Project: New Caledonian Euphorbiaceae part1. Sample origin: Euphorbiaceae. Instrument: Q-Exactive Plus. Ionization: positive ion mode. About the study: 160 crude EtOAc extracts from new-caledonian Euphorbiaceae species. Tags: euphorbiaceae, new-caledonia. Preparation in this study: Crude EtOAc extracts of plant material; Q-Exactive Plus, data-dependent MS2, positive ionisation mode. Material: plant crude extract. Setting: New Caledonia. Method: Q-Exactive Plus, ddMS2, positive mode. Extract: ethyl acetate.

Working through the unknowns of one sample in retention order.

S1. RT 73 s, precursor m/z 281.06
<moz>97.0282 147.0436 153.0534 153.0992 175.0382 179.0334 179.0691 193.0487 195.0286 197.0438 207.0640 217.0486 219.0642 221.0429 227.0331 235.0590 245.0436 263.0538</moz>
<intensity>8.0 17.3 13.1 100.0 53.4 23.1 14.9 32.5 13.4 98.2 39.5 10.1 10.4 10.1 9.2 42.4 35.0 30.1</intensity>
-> Small ions: 97.0282 C5H5O2+.

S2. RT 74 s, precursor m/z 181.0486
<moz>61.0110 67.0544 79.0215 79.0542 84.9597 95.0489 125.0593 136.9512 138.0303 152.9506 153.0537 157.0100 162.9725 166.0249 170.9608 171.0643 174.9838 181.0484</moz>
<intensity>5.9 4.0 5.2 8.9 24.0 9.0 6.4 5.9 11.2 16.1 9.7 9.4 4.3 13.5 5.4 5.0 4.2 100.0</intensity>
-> Small ions: 166.0249 C6H4N3O3+, 138.0303 C5H4N3O2+, 95.0489 C6H7O+, 79.0542 C6H7+, 67.0544 C5H7+.

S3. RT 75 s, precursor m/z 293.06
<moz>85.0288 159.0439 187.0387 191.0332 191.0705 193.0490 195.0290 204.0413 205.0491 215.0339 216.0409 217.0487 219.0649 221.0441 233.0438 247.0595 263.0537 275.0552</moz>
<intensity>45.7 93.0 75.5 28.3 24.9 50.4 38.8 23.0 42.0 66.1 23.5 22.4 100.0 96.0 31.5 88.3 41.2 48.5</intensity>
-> Small ions: 85.0288 C4H5O2+.
